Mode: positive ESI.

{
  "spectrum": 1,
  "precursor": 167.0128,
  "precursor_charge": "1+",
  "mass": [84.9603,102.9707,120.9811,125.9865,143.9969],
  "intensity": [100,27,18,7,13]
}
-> Likely inorganic or metal-containing ion. Observed at 567 s.

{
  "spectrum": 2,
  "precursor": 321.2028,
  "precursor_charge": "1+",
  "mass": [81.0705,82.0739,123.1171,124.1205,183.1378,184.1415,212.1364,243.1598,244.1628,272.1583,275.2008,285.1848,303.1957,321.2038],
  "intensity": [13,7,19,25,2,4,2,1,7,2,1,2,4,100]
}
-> Ion formula probably C17H30NaO4+. Another ion of the same compound would help confirm this. Observed at 569 s.

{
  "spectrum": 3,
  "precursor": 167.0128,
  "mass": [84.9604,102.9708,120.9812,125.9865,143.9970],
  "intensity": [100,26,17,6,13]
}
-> Likely inorganic or metal-containing ion. Observed at 573 s.

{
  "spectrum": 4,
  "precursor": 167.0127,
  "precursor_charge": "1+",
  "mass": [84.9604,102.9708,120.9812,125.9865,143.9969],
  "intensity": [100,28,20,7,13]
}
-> Likely inorganic or metal-containing ion. Observed at 580 s.

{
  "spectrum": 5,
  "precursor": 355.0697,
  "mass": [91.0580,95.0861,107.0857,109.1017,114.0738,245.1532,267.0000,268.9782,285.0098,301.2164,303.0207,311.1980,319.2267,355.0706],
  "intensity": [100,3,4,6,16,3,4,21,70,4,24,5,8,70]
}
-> Likely siloxane background ion. This scan alone may not settle the call. Observed at 580 s.

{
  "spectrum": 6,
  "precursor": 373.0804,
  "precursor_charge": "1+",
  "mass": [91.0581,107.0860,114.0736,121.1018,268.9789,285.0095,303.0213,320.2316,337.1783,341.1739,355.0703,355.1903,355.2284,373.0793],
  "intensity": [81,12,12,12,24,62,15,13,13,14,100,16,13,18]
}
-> Likely siloxane background ion. This scan alone may not settle the call. Observed at 581 s.

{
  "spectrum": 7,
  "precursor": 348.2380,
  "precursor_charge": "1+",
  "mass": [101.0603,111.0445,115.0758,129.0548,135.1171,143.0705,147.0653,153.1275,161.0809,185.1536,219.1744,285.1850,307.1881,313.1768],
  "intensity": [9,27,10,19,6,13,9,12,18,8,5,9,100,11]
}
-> Likely formula C17H30O6 ([M+NH4]+, ion C17H34NO6+). Much of the strong signal is not assigned to this ion. Observed at 583 s.

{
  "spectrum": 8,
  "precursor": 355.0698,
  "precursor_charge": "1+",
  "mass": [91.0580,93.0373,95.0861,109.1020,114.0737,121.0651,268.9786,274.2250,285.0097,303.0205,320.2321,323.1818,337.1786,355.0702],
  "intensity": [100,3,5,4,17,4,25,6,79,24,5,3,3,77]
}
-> Likely siloxane background ion. This scan alone may not settle the call. Observed at 586 s.

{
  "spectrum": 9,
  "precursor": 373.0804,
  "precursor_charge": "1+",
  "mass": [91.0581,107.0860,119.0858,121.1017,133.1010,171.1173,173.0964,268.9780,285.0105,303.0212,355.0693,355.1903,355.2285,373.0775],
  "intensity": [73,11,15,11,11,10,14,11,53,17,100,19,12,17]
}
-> By mass alone: 171.1173 C13H15+, 133.1010 C10H13+, 121.1017 C9H13+, 119.0858 C9H11+, 107.0860 C8H11+. Observed at 587 s.

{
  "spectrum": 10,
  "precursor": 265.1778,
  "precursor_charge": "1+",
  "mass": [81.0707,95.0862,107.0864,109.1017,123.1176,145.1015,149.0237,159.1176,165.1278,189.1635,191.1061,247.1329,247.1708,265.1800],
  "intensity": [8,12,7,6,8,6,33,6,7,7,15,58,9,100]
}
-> By mass alone: 109.1017 C8H13+, 95.0862 C7H11+. Observed at 590 s.

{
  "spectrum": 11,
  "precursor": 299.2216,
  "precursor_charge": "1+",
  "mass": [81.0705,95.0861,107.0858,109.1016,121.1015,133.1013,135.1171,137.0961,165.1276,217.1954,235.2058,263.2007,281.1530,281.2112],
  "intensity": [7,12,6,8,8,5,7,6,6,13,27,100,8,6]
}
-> The ion is C17H31O4+. Observed at 592 s.
Fragment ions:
281.2112 C17H29O3+ loss of H2O
263.2007 C17H27O2+ loss of 2 H2O
235.2058 C16H27O+ loss of CH2O2 + H2O
217.1954 C16H25+ loss of CH6O4
165.1276 C11H17O+ loss of C6H14O3
137.0961 C9H13O+ loss of C8H18O3
135.1171 C10H15+ loss of C7H16O4
133.1013 C10H13+ loss of C7H18O4
121.1015 C9H13+ loss of C8H18O4
109.1016 C8H13+ loss of C9H18O4
107.0858 C8H11+ loss of C9H20O4
95.0861 C7H11+
81.0705 C6H9+

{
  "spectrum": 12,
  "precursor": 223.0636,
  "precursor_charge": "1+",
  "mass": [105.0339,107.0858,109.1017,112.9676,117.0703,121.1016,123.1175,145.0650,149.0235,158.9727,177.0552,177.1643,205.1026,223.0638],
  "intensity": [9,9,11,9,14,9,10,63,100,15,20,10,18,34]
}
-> By mass alone: 117.0703 C9H9+, 107.0858 C8H11+. Observed at 596 s.

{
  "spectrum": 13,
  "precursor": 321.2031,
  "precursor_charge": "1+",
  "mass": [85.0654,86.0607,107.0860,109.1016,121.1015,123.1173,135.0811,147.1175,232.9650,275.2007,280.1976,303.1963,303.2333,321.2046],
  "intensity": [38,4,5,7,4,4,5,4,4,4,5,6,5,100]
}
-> Ion formula probably C17H30NaO4+. Another ion of the same compound would help confirm this. Observed at 597 s.
Fragment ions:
321.2046 precursor
147.1175 C11H15+ loss of C6H15NaO4
135.0811 C9H11O+ loss of C8H19NaO3
123.1173 C9H15+ loss of C8H15NaO4
121.1015 C9H13+
109.1016 C8H13+
107.0860 C8H11+
85.0654 C5H9O+

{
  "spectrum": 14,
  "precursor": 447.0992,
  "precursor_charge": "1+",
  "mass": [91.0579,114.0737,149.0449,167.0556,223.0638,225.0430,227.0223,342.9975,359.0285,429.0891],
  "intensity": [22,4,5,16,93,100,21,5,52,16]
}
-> Likely siloxane background ion. Observed at 622 s.

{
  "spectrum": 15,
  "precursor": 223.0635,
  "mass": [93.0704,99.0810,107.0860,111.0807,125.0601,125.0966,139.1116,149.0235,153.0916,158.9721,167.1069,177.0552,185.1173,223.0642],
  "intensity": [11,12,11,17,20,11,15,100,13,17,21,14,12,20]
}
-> By mass alone: 125.0966 C8H13O+, 111.0807 C7H11O+, 107.0860 C8H11+, 99.0810 C6H11O+, 93.0704 C7H9+. Observed at 623 s.

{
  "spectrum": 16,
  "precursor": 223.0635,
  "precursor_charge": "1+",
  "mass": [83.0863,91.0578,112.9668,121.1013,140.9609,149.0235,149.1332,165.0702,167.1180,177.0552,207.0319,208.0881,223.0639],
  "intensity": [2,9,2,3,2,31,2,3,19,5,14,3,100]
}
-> Not annotated. Observed at 630 s.

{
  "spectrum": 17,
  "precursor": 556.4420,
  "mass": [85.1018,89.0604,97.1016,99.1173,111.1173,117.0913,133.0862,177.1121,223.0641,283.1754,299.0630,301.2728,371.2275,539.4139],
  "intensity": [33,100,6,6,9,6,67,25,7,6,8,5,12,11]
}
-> Tentatively Octaethylene glycol monododecyl ether, CCCCCCCCCCCCOCCOCCOCCOCCOCCOCCOCCOCCO or a related isomer (C28H58O9, [M+NH4]+). Class: Organooxygen compounds. Observed at 635 s.
Chance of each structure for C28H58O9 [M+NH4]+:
Octaethylene glycol monododecyl ether, CCCCCCCCCCCCOCCOCCOCCOCCOCCOCCOCCOCCO 0.57
other 0.43
Fragment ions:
371.2275 C16H35O9+ loss of C12H27N
283.1754 C12H27O7+
177.1121 C8H17O4+
133.0862 C6H13O3+
117.0913 C6H13O2+
111.1173 C8H15+
99.1173 C7H15+
97.1016 C7H13+
89.0604 C4H9O2+
85.1018 C6H13+

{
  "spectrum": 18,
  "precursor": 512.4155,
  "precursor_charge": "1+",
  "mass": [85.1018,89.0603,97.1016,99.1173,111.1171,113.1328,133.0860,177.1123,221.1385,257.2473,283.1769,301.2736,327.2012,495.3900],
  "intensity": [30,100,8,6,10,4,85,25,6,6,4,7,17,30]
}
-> [M+NH4]+ of C26H54O8; probably Dodecylheptaglycol, CCCCCCCCCCCCOCCOCCOCCOCCOCCOCCOCCO or a near isomer. Class: Organooxygen compounds. Observed at 637 s.
Chance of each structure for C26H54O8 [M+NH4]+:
Dodecylheptaglycol, CCCCCCCCCCCCOCCOCCOCCOCCOCCOCCOCCO 0.70
other 0.30
Fragment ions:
495.3900 C26H55O8+ loss of NH3
327.2012 C14H31O8+ loss of C12H27N
257.2473 C16H33O2+
221.1385 C10H21O5+
177.1123 C8H17O4+
133.0860 C6H13O3+
113.1328 C8H17+
111.1171 C8H15+
99.1173 C7H15+
97.1016 C7H13+
89.0603 C4H9O2+
85.1018 C6H13+

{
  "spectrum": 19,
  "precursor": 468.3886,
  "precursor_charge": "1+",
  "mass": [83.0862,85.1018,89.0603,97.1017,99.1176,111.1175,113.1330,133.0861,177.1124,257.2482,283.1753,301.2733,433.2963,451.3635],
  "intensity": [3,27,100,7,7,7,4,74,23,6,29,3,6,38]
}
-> Likely formula C24H50O7 ([M+NH4]+, ion C24H54NO7+). Class: Organooxygen compounds. Observed at 638 s.
Chance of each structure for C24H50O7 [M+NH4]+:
Hexaethylene glycol monododecyl ether, CCCCCCCCCCCCOCCOCCOCCOCCOCCOCCO 0.38
CCCCCCCCCCC(C)OCCOCCOCCOCCOCCOCCO (in silico) 0.05
other 0.57
Fragment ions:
451.3635 C24H51O7+ loss of NH3
283.1753 C12H27O7+ loss of C12H27N
257.2482 C16H33O2+
111.1175 C8H15+
99.1176 C7H15+
97.1017 C7H13+
85.1018 C6H13+

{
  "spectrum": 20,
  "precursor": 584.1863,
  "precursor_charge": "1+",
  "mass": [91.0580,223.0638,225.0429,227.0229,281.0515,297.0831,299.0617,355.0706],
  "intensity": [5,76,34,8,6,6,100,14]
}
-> Likely siloxane background ion. Observed at 639 s.

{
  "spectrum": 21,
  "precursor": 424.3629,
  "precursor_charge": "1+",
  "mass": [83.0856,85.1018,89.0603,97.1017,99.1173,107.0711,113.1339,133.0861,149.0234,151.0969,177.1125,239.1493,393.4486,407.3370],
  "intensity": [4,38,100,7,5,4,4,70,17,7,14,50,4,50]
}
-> [M+NH4]+ of C22H46O6; probably Laureth-5, CCCCCCCCCCCCOCCOCCOCCOCCOCCO or a near isomer. Class: Organooxygen compounds. Observed at 641 s.
Chance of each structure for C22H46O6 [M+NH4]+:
Laureth-5, CCCCCCCCCCCCOCCOCCOCCOCCOCCO 0.81
other 0.19
Fragment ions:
407.3370 C22H47O6+ loss of NH3
239.1493 C10H23O6+ loss of C12H27N
151.0969 C6H15O4+
99.1173 C7H15+
97.1017 C7H13+
85.1018 C6H13+

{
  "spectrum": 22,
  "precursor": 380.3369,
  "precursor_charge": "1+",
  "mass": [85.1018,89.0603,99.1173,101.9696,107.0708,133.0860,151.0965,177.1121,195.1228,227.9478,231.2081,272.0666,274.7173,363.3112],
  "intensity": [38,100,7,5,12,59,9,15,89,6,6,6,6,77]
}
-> [M+NH4]+ of C20H42O5; probably 3,6,9,12-Tetraoxatetracosan-1-ol, CCCCCCCCCCCCOCCOCCOCCOCCO or a near isomer. Class: Organooxygen compounds. Observed at 642 s.
Chance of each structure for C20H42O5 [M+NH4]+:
3,6,9,12-Tetraoxatetracosan-1-ol, CCCCCCCCCCCCOCCOCCOCCOCCO 0.82
2-[2-[2-[2-(3-methylundecoxy)ethoxy]ethoxy]ethoxy]ethanol, CCCCCCCCC(C)CCOCCOCCOCCOCCO 0.06
other 0.12
Fragment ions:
363.3112 C20H43O5+ loss of NH3
195.1228 C8H19O5+ loss of C12H27N
151.0965 C6H15O4+
107.0708 C4H11O3+
99.1173 C7H15+
85.1018 C6H13+

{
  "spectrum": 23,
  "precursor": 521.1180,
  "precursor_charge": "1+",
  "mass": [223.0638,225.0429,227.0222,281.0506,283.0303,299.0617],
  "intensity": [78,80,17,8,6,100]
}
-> Likely siloxane background ion. Observed at 645 s.

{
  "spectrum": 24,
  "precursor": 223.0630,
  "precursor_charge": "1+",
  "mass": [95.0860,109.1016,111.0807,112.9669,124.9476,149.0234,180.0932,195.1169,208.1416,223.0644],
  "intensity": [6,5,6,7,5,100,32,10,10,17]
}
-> By mass alone: 111.0807 C7H11O+, 95.0860 C7H11+. Observed at 646 s.

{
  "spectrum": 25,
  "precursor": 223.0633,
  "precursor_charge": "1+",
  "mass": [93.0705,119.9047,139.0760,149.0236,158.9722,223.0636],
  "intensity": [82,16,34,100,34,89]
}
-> By mass alone: 93.0705 C7H9+. Observed at 654 s.

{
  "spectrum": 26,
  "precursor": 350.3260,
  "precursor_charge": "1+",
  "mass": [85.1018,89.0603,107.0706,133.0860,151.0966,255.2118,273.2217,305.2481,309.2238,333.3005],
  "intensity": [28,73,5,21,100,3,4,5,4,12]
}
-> Tentatively 2-[2-(2-tridecoxyethoxy)ethoxy]ethanol, CCCCCCCCCCCCCOCCOCCOCCO or a related isomer (C19H40O4, [M+NH4]+). Class: Organooxygen compounds. Observed at 657 s.
Chance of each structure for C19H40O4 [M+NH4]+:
2-[2-(2-tridecoxyethoxy)ethoxy]ethanol, CCCCCCCCCCCCCOCCOCCOCCO 0.56
other 0.44
Fragment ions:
333.3005 C19H41O4+ loss of NH3
151.0966 C6H15O4+ loss of C13H29N
107.0706 C4H11O3+
85.1018 C6H13+

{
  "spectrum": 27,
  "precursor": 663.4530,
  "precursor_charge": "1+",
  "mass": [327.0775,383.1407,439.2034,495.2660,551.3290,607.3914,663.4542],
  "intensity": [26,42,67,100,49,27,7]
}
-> Mass differences fit C4H8 to 607.3914. Tentative formulas, best first: C44H59N2O3+ (97% of fragment height). Observed at 658 s.

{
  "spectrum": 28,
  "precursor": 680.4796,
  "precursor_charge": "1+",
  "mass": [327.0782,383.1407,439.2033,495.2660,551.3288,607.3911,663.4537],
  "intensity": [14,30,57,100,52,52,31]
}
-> [M+NH4]+ of C42H63O4P, probably Tris(2,4-di-tert-butylphenyl)phosphate, CC(C)(C)c1ccc(OP(=O)(Oc2ccc(C(C)(C)C)cc2C(C)(C)C)Oc2ccc(C(C)(C)C)cc2C(C)(C)C)c(C(C)(C)C)c1. Class: Organic phosphoric acids and derivatives. Observed at 662 s.
Chance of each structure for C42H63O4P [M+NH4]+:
Tris(2,4-di-tert-butylphenyl)phosphate, CC(C)(C)c1ccc(OP(=O)(Oc2ccc(C(C)(C)C)cc2C(C)(C)C)Oc2ccc(C(C)(C)C)cc2C(C)(C)C)c(C(C)(C)C)c1 0.84
other 0.16
Fragment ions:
663.4537 C42H64O4P+ loss of NH3
607.3911 C38H56O4P+ loss of C4H11N
551.3288 C34H48O4P+ loss of C8H19N
495.2660 C30H40O4P+ loss of C12H27N
439.2033 C26H32O4P+
383.1407 C22H24O4P+
327.0782 C18H16O4P+

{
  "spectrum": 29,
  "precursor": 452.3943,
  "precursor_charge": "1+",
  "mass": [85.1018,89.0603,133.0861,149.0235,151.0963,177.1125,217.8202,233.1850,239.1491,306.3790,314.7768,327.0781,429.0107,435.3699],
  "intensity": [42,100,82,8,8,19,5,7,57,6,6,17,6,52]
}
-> Tentatively CCCCCCCCCCCCCCOCCOCCOCCOCCOCCO or a related isomer (C24H50O6, [M+NH4]+). Class: Organooxygen compounds. Observed at 663 s.
Chance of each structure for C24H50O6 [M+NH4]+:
CCCCCCCCCCCCCCOCCOCCOCCOCCOCCO 0.53
other 0.47
Fragment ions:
435.3699 C24H51O6+ loss of NH3
239.1491 C10H23O6+
151.0963 C6H15O4+
85.1018 C6H13+

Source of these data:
Source given for the study: environmental samples
Instrument: Q Exactive
Setting: surface seawater, pier
Material: seawater dissolved organic matter
Method: acidic mobile phase
Dataset: 2D-DOM I
Repository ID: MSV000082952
